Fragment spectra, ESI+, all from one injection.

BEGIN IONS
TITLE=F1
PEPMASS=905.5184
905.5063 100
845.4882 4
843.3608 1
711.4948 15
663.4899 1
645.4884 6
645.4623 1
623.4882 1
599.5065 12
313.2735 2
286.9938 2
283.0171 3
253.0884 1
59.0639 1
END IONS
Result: Probably PI 38:6, C47H79O13P, as [M+Na]+. This ion alone may not settle the call. tR 5.2 min.
Annotated peaks: 905.5063 = precursor; 845.4882 = C45H75NaO11P+ (loss of C2H4O2); 313.2735 = C19H37O3+; 253.0884 = C16H13O3+

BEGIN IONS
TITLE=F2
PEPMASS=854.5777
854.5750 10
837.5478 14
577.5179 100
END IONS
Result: Likely formula C43H81O13P ([M+NH4]+, ion C43H85NO13P+). tR 5.6 min.
Annotated peaks: 854.5750 = precursor; 837.5478 = C43H82O13P+ (loss of NH3); 577.5179 = C37H69O4+

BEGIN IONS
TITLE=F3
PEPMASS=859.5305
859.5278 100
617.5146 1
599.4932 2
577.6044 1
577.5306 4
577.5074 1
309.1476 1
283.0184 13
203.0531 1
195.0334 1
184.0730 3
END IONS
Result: Likely formula C43H81O13P ([M+Na]+, ion C43H81NaO13P+). Class: Glycerophospholipids. tR 5.7 min.
Annotated peaks: 859.5278 = precursor; 203.0531 = C6H12NaO6+

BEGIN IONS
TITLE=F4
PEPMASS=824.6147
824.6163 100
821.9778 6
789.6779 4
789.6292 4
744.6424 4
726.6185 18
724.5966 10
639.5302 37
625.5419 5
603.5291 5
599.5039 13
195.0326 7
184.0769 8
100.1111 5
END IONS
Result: Ion formula probably C47H87NO8P+. tR 5.9 min.
Annotated peaks: 824.6163 = precursor; 726.6185 = C43H85NO5P+ (loss of C4H2O3); 724.5966 = C43H83NO5P+; 599.5039 = C39H67O4+; 184.0769 = C12H10NO+; 100.1111 = C6H14N+

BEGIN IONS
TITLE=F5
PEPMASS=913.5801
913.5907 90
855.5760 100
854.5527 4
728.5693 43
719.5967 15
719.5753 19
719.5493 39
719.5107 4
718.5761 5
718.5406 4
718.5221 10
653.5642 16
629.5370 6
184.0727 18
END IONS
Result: A weak lead: PS 46:10, C52H82NO10P, [M+H]+. The selected precursor is its M+1 isotope peak. tR 5.9 min.

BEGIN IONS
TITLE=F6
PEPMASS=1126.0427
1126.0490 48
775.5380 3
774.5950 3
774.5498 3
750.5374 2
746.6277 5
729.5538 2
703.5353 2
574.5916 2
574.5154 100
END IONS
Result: Ion formula probably C70H138N2NaO6+. This ion alone may not settle the call. Much of the strong signal is not assigned to this ion. tR 7.3 min.

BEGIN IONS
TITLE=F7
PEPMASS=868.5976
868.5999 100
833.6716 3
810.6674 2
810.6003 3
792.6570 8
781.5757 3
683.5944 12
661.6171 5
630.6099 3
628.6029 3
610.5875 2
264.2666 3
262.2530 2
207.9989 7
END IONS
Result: Probably PS 40:1, C46H88NO10P, as [M+Na]+. This ion alone may not settle the call. tR 7.5 min.

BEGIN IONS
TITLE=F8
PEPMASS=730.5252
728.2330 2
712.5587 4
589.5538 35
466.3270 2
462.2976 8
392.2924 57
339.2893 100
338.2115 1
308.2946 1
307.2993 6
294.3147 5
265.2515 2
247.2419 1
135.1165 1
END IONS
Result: Tentative formulas, best first: C43H72NO8+ 0.10. tR 8.0 min.

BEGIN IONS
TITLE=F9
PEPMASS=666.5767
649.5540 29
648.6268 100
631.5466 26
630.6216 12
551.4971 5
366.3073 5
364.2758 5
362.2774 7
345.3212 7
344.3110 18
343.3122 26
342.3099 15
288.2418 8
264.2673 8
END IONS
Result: Mass differences fit NH3 to 649.5540, H2O + NH3 to 631.5466. tR 8.2 min.

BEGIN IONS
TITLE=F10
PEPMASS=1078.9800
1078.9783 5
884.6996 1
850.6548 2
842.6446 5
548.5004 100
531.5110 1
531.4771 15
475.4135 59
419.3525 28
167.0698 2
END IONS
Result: Ion formula probably C70H128NO6+. This ion alone may not settle the call. Much of the strong signal is not assigned to this ion. tR 8.3 min.

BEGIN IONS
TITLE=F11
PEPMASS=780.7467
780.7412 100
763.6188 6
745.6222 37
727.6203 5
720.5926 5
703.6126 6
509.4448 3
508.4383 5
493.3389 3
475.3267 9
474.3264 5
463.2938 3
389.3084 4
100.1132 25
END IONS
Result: Ion formula probably C49H98NO5+. A better scan would help confirm this. tR 9.6 min.

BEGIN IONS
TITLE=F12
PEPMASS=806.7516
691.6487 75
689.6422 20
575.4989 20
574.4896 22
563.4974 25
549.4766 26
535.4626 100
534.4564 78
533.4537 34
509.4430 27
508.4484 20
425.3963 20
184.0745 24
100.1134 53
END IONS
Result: Ion formula probably C51H100NO5+. tR 9.7 min.

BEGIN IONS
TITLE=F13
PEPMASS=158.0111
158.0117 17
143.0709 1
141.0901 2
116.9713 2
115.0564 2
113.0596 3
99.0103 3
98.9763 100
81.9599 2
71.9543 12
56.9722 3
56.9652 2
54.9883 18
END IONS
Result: Reads as inorganic or metal-containing ion. tR 9.9 min.

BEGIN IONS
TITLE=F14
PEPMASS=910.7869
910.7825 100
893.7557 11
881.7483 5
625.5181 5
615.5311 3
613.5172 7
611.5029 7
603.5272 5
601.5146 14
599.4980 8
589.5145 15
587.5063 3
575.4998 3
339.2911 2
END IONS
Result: The ion is C58H104NO6+. Class: Glycerolipids. tR 10.3 min.
Annotated peaks: 910.7825 = precursor; 893.7557 = C58H101O6+ (loss of NH3); 625.5181 = C41H69O4+; 615.5311 = C40H71O4+; 613.5172 = C40H69O4+; 611.5029 = C40H67O4+; 601.5146 = C39H69O4+; 587.5063 = C38H67O4+; 575.4998 = C37H67O4+; 339.2911 = C21H39O3+

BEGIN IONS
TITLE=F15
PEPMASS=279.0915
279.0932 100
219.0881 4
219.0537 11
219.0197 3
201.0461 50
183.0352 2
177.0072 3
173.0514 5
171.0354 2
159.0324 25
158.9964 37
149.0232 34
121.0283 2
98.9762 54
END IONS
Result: The ion is C18H16OP+. Much of the strong signal is not assigned to this ion. tR 11.1 min.

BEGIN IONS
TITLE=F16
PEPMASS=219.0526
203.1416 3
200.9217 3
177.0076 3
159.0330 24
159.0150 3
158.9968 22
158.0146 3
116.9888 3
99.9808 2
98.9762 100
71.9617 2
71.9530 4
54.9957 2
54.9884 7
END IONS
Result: Reads as metal adduct ion. tR 11.2 min.

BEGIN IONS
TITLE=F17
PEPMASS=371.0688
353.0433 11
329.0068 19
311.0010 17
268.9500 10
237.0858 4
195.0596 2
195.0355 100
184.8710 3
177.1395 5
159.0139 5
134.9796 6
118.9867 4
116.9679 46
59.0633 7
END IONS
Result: Tentative formulas, best first: C16H14F3N2O3S+ 0.17. tR 11.3 min.

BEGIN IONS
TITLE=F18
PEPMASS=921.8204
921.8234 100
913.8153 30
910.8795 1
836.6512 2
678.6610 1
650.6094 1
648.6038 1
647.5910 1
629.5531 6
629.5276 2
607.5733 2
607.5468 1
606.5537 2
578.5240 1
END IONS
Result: Ion formula probably C59H110NaO5+. This ion alone may not settle the call. tR 11.3 min.

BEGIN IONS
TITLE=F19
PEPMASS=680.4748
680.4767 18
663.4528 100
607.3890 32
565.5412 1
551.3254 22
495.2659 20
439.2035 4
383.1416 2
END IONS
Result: Likely Tris(2,4-di-tert-butylphenyl)phosphate, CC(C)(C)c1ccc(OP(=O)(Oc2ccc(C(C)(C)C)cc2C(C)(C)C)Oc2ccc(C(C)(C)C)cc2C(C)(C)C)c(C(C)(C)C)c1 (C42H63O4P, [M+NH4]+). Class: Organic phosphoric acids and derivatives. tR 12.4 min.
Annotated peaks: 680.4767 = precursor; 663.4528 = C42H64O4P+ (loss of NH3); 607.3890 = C38H56O4P+ (loss of C4H11N); 551.3254 = C34H48O4P+; 495.2659 = C30H40O4P+
Possible structures for C42H63O4P [M+NH4]+ (probability): Tris(2,4-di-tert-butylphenyl)phosphate, CC(C)(C)c1ccc(OP(=O)(Oc2ccc(C(C)(C)C)cc2C(C)(C)C)Oc2ccc(C(C)(C)C)cc2C(C)(C)C)c(C(C)(C)C)c1 (0.73); tris(3,5-ditert-butylphenyl) phosphate, CC(C)(C)c1cc(OP(=O)(Oc2cc(C(C)(C)C)cc(C(C)(C)C)c2)Oc2cc(C(C)(C)C)cc(C(C)(C)C)c2)cc(C(C)(C)C)c1 (0.04); something else (0.23)

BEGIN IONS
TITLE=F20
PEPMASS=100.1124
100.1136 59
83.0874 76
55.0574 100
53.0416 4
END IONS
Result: The ion is C6H14N+. tR 14.4 min.

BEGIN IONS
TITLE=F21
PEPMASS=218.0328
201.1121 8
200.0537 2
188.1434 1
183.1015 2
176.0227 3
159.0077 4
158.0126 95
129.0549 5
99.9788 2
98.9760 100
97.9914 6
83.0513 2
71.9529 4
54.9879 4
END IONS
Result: Reads as calcium adduct ion (CaC6H12NO5+). tR 14.4 min.

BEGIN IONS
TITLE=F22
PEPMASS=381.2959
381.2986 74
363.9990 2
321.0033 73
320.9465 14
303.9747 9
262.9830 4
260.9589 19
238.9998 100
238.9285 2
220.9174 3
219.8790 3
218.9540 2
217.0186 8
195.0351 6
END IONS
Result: Ion formula probably C21H42NaO4+. This ion alone may not settle the call. Much of the strong signal is not assigned to this ion. tR 15.8 min.

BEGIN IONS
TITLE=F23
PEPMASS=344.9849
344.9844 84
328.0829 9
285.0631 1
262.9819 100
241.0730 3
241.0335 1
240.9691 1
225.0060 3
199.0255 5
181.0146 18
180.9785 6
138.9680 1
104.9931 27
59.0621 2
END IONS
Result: Tentative formulas, best first: C11H9N2O7S2+ 0.11. tR 17.7 min.

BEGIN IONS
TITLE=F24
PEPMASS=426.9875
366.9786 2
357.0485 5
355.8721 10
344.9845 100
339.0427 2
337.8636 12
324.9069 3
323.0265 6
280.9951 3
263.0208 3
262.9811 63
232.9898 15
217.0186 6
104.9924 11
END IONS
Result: Reads as inorganic or metal-containing ion. tR 17.8 min.

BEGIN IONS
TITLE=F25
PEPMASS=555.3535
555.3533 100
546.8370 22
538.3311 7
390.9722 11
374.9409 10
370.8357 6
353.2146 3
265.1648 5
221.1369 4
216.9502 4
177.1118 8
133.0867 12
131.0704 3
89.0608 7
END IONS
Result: Mass differences fit NH3 to 538.3311. Small ions: 89.0608 C4H9O2+. Often a marker: 89.0608 (polyethylene glycol unit); isomers are possible. tR 18.0 min.

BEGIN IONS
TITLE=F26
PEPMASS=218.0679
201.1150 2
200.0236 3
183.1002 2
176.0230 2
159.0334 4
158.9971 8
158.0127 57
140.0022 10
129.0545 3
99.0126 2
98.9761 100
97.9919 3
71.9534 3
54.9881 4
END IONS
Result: Reads as calcium adduct ion (CaC5H17NO4Na+). tR 18.3 min.

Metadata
Species: Mus musculus
Study design: Male mice of three strains (BKS, BL6, BTBR) with wild-type or db/+ or ob/+ genotypes were fed a control diet or a 54% lard high-fat diet for about 32 weeks. Lipidomics of sciatic nerve was used to find lipid changes linked to diet-induced peripheral neuropathy.
Material: sciatic nerve
Strain: BTBR
Method: QTOF positive mode
Genotype: ob/+ heterozygote
Time: 36 weeks of age
Treatment: control diet
Data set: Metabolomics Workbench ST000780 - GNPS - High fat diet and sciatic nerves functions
Tags: Metabolomics Workbench, ST000780, MS analysis
MassIVE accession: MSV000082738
